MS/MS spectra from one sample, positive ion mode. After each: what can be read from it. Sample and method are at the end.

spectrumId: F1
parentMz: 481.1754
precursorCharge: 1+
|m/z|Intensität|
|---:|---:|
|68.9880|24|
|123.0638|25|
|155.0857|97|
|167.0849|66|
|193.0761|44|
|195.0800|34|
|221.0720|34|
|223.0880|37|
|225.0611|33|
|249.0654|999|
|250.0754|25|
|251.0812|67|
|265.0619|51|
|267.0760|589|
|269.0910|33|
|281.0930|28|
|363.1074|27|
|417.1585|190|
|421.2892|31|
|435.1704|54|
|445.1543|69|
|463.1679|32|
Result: Ion C29H25N2O5+, likely [M+H]+ of C29H24N2O5; structure open. Confidence 0.86. Elutes at 6.0 min.
Peak formulas, by exact mass: 155.0857: C12H11+ | 167.0849: C13H11+ | 193.0761: C13H9N2+ | 249.0654: C15H9N2O2+ | 251.0812: C15H11N2O2+ | 265.0619: C15H9N2O3+ | 267.0760: C15H11N2O3+ | 417.1585: C25H23NO5+• | 435.1704: C28H23N2O3+ | 445.1543: C29H21N2O3+

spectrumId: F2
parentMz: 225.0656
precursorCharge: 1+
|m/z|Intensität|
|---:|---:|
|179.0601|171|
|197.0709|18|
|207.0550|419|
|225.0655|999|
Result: [M+H]+ of C13H8N2O2, probably phenazine-1-carboxylic acid, O=C(O)c1cccc2nc3ccccc3nc12. Confidence 0.90. Elutes at 6.1 min.
Candidates for C13H8N2O2 [M+H]+, with the chance of each: phenazine-1-carboxylic acid, O=C(O)c1cccc2nc3ccccc3nc12 0.90 | not listed 0.10
Peak formulas, by exact mass: 179.0601: C12H7N2+ | 197.0709: C12H9N2O+ | 207.0550: C13H7N2O+ | 225.0655: C13H9N2O2+ precursor

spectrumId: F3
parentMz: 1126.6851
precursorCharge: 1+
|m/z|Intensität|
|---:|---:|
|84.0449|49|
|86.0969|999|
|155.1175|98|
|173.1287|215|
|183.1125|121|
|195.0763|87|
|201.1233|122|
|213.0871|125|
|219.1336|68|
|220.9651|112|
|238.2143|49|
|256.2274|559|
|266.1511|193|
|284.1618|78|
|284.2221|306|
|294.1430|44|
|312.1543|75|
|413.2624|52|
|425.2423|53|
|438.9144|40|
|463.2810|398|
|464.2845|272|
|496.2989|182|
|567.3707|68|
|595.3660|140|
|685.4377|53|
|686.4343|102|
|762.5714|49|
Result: Small ions: 173.1287 C8H17N2O2+, 86.0969 C5H12N+. Elutes at 6.2 min.

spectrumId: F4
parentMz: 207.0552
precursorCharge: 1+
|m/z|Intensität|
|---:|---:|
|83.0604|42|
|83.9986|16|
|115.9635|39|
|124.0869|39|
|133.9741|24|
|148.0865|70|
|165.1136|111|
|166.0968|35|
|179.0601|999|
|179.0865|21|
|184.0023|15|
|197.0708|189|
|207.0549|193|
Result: [M+H-H2O]+ of C13H8N2O2, probably phenazine-1-carboxylic acid, O=C(O)c1cccc2nc3ccccc3nc12. Likely class: Diazanaphthalenes. This scan alone may not settle the call. Confidence 0.81. Elutes at 6.2 min.
Candidates for C13H8N2O2 [M+H-H2O]+, with the chance of each: phenazine-1-carboxylic acid, O=C(O)c1cccc2nc3ccccc3nc12 0.81 | phenazin-1-yl formate, O=COc1cccc2nc3ccccc3nc12 0.07 | not listed 0.12
Peak formulas, by exact mass: 179.0601: C12H7N2+ | 207.0549: C13H7N2O+ precursor

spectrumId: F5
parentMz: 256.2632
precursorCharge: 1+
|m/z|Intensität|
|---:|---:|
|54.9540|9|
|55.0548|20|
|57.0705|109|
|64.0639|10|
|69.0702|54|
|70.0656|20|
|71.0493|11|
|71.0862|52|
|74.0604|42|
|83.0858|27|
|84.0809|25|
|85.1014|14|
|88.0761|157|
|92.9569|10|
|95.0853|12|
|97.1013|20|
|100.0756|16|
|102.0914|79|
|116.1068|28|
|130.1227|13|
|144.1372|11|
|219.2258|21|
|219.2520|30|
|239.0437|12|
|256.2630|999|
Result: [M+H]+ of C16H33NO; probably Palmitamide, CCCCCCCCCCCCCCCC(N)=O or a near isomer. Likely class: Fatty Acyls. Confidence 0.70. Elutes at 6.2 min.
Candidates for C16H33NO [M+H]+, with the chance of each: Palmitamide, CCCCCCCCCCCCCCCC(N)=O 0.70 | not listed 0.30
Peak formulas, by exact mass: 55.0548: C4H7+ | 57.0705: C4H9+ | 69.0702: C5H9+ | 70.0656: C4H8N+ | 71.0493: C4H7O+ | 71.0862: C5H11+ | 74.0604: C3H8NO+ | 83.0858: C6H11+ | 84.0809: C5H10N+ | 85.1014: C6H13+ | 88.0761: C4H10NO+ | 95.0853: C7H11+ | 97.1013: C7H13+ | 100.0756: C5H10NO+ | 102.0914: C5H12NO+ | 116.1068: C6H14NO+ | 130.1227: C7H16NO+ | 256.2630: C16H34NO+ precursor

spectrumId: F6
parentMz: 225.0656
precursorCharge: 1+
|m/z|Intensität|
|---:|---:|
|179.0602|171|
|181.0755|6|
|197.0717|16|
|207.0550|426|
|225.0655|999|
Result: [M+H]+ of C13H8N2O2, probably phenazine-1-carboxylic acid, O=C(O)c1cccc2nc3ccccc3nc12. Likely class: Diazanaphthalenes. Confidence 0.90. Elutes at 6.2 min.
Candidates for C13H8N2O2 [M+H]+, with the chance of each: phenazine-1-carboxylic acid, O=C(O)c1cccc2nc3ccccc3nc12 0.90 | not listed 0.10
Peak formulas, by exact mass: 179.0602: C12H7N2+ | 207.0550: C13H7N2O+ | 225.0655: C13H9N2O2+ precursor

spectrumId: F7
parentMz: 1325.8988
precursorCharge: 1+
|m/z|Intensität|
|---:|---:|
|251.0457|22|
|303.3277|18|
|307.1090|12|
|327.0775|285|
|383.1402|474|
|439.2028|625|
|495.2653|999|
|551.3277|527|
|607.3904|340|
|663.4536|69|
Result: [2M+H]+ of C42H63O4P; best candidate, uncertain: Tris(2,4-di-tert-butylphenyl)phosphate, CC(C)(C)c1ccc(OP(=O)(Oc2ccc(C(C)(C)C)cc2C(C)(C)C)Oc2ccc(C(C)(C)C)cc2C(C)(C)C)c(C(C)(C)C)c1. Likely class: Organic phosphoric acids and derivatives. This ion alone may not settle the call. Confidence 0.54. Elutes at 6.2 min.
Peak formulas, by exact mass: 327.0775: C18H16O4P+ | 383.1402: C22H24O4P+ | 439.2028: C26H32O4P+

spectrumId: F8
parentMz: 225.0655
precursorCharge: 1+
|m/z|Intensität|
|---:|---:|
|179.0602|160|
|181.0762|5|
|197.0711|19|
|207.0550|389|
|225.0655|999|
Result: [M+H]+ of C13H8N2O2, probably phenazine-1-carboxylic acid, O=C(O)c1cccc2nc3ccccc3nc12. Confidence 0.90. Elutes at 6.3 min.
Candidates for C13H8N2O2 [M+H]+, with the chance of each: phenazine-1-carboxylic acid, O=C(O)c1cccc2nc3ccccc3nc12 0.90 | not listed 0.10
Peak formulas, by exact mass: 179.0602: C12H7N2+ | 197.0711: C12H9N2O+ | 207.0550: C13H7N2O+ | 225.0655: C13H9N2O2+ precursor

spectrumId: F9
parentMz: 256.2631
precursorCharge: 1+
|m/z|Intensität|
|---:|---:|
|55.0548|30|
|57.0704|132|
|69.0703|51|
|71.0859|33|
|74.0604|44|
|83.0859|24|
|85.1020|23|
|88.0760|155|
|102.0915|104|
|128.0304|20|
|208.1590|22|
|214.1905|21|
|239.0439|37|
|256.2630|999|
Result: [M+H]+ of C16H33NO; a weak lead is Palmitamide, CCCCCCCCCCCCCCCC(N)=O or something close to it. Likely class: Fatty Acyls. Confidence 0.69. Elutes at 6.3 min.
Candidates for C16H33NO [M+H]+, with the chance of each: Palmitamide, CCCCCCCCCCCCCCCC(N)=O 0.69 | not listed 0.31
Peak formulas, by exact mass: 55.0548: C4H7+ | 57.0704: C4H9+ | 69.0703: C5H9+ | 71.0859: C5H11+ | 74.0604: C3H8NO+ | 83.0859: C6H11+ | 85.1020: C6H13+ | 88.0760: C4H10NO+ | 102.0915: C5H12NO+ | 256.2630: C16H34NO+ precursor

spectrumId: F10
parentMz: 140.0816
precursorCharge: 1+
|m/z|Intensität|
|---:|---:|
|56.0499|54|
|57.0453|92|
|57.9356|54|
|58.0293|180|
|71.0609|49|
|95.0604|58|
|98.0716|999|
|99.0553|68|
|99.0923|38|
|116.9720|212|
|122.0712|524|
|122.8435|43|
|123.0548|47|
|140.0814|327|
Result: Ion C6H10N3O+, likely [M+H]+ of C6H9N3O; structure open. Confidence 0.83. Elutes at 6.3 min.
Peak formulas, by exact mass: 56.0499: C3H6N+ | 57.0453: C2H5N2+ | 58.0293: C2H4NO+ | 71.0609: C3H7N2+ | 95.0604: C5H7N2+ | 98.0716: C4H8N3+ | 99.0553: C4H7N2O+ | 122.0712: C6H8N3+ | 123.0548: C6H7N2O+ | 140.0814: C6H10N3O+ precursor

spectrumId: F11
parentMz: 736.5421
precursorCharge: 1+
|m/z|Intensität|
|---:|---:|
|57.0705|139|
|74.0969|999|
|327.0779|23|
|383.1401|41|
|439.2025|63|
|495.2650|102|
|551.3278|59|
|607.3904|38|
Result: Small ions: 74.0969 C4H12N+. Formula candidates: C46H75NO4P+ 0.12. Elutes at 6.3 min.

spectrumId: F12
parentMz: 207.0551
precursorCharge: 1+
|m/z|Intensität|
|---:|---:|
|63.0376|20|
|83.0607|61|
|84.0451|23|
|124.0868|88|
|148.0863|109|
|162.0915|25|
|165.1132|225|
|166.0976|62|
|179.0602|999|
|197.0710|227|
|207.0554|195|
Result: [M+H-H2O]+ of C13H8N2O2, probably phenazine-1-carboxylic acid, O=C(O)c1cccc2nc3ccccc3nc12. Likely class: Diazanaphthalenes. Confidence 0.87. Elutes at 6.4 min.
Candidates for C13H8N2O2 [M+H-H2O]+, with the chance of each: phenazine-1-carboxylic acid, O=C(O)c1cccc2nc3ccccc3nc12 0.87 | phenazin-1-yl formate, O=COc1cccc2nc3ccccc3nc12 0.07 | not listed 0.06
Peak formulas, by exact mass: 179.0602: C12H7N2+ | 207.0554: C13H7N2O+ precursor

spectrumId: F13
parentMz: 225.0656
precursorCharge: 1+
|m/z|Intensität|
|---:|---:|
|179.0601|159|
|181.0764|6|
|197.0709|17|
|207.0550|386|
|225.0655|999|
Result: [M+H]+ of C13H8N2O2, probably phenazine-1-carboxylic acid, O=C(O)c1cccc2nc3ccccc3nc12. Likely class: Diazanaphthalenes. Confidence 0.90. Elutes at 6.4 min.
Candidates for C13H8N2O2 [M+H]+, with the chance of each: phenazine-1-carboxylic acid, O=C(O)c1cccc2nc3ccccc3nc12 0.90 | not listed 0.10
Peak formulas, by exact mass: 179.0601: C12H7N2+ | 197.0709: C12H9N2O+ | 207.0550: C13H7N2O+ | 225.0655: C13H9N2O2+ precursor

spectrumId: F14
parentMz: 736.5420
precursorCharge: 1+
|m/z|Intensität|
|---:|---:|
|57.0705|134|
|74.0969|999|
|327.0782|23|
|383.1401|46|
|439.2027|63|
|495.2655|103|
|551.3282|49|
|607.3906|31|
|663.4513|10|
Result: Small ions: 74.0969 C4H12N+. Formula candidates: C46H75NO4P+ 0.16. Elutes at 6.4 min.

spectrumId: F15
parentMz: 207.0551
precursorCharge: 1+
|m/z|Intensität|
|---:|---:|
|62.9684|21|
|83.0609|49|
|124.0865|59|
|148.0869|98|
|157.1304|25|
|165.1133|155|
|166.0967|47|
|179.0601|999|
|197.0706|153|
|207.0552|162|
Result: [M+H-H2O]+ of C13H8N2O2, probably phenazine-1-carboxylic acid, O=C(O)c1cccc2nc3ccccc3nc12. Likely class: Diazanaphthalenes. Confidence 0.87. Elutes at 6.4 min.
Candidates for C13H8N2O2 [M+H-H2O]+, with the chance of each: phenazine-1-carboxylic acid, O=C(O)c1cccc2nc3ccccc3nc12 0.87 | phenazin-1-yl formate, O=COc1cccc2nc3ccccc3nc12 0.07 | not listed 0.06
Peak formulas, by exact mass: 179.0601: C12H7N2+ | 207.0552: C13H7N2O+ precursor

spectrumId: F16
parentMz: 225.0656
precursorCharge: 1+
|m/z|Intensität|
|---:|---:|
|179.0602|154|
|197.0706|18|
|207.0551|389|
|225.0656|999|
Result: [M+H]+ of C13H8N2O2, probably phenazine-1-carboxylic acid, O=C(O)c1cccc2nc3ccccc3nc12. Likely class: Diazanaphthalenes. Confidence 0.90. Elutes at 6.5 min.
Candidates for C13H8N2O2 [M+H]+, with the chance of each: phenazine-1-carboxylic acid, O=C(O)c1cccc2nc3ccccc3nc12 0.90 | not listed 0.10
Peak formulas, by exact mass: 179.0602: C12H7N2+ | 197.0706: C12H9N2O+ | 207.0551: C13H7N2O+ | 225.0656: C13H9N2O2+ precursor

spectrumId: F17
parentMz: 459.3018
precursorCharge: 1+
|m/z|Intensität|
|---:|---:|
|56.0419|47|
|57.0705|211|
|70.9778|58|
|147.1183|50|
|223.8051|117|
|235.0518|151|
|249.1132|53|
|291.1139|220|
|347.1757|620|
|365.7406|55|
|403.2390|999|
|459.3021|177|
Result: Ion formula probably C28H44O3P+. Likely class: Benzene and substituted derivatives. Confidence 0.78. Elutes at 6.5 min.
Candidates for C28H43O3P [M+H]+, with the chance of each: bis(2,4-ditert-butylphenyl) hydrogen phosphite, CC(C)(C)c1ccc(OP(O)Oc2ccc(C(C)(C)C)cc2C(C)(C)C)c(C(C)(C)C)c1 0.45 | not listed 0.55
Peak formulas, by exact mass: 57.0705: C4H9+ | 235.0518: C12H12O3P+ | 291.1139: C16H20O3P+ | 403.2390: C24H36O3P+ | 459.3021: C28H44O3P+ precursor

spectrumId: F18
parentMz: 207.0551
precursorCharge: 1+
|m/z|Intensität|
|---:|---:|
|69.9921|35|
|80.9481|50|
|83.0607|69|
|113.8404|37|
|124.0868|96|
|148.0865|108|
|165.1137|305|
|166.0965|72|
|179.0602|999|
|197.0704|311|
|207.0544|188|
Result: [M+H-H2O]+ of C13H8N2O2, probably phenazine-1-carboxylic acid, O=C(O)c1cccc2nc3ccccc3nc12. Likely class: Diazanaphthalenes. Confidence 0.87. Elutes at 6.5 min.
Candidates for C13H8N2O2 [M+H-H2O]+, with the chance of each: phenazine-1-carboxylic acid, O=C(O)c1cccc2nc3ccccc3nc12 0.87 | phenazin-1-yl formate, O=COc1cccc2nc3ccccc3nc12 0.07 | not listed 0.06
Peak formulas, by exact mass: 179.0602: C12H7N2+ | 207.0544: C13H7N2O+ precursor

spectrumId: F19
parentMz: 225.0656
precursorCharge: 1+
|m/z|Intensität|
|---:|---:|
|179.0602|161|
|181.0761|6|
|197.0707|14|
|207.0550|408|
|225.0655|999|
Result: [M+H]+ of C13H8N2O2, probably phenazine-1-carboxylic acid, O=C(O)c1cccc2nc3ccccc3nc12. Likely class: Diazanaphthalenes. Confidence 0.90. Elutes at 6.5 min.
Candidates for C13H8N2O2 [M+H]+, with the chance of each: phenazine-1-carboxylic acid, O=C(O)c1cccc2nc3ccccc3nc12 0.90 | not listed 0.10
Peak formulas, by exact mass: 179.0602: C12H7N2+ | 207.0550: C13H7N2O+ | 225.0655: C13H9N2O2+ precursor

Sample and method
The study covers: Pseudomonas fluorescens CHA0, Pseudomonas donghuensis, Pseudomonas chlororaphis
Instrument: Q Exactive HF
Study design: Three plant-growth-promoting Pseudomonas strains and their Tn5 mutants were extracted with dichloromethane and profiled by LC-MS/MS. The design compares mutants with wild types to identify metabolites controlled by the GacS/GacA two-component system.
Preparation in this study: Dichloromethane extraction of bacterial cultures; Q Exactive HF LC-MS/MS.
This injection: extract: dichloromethane
Title: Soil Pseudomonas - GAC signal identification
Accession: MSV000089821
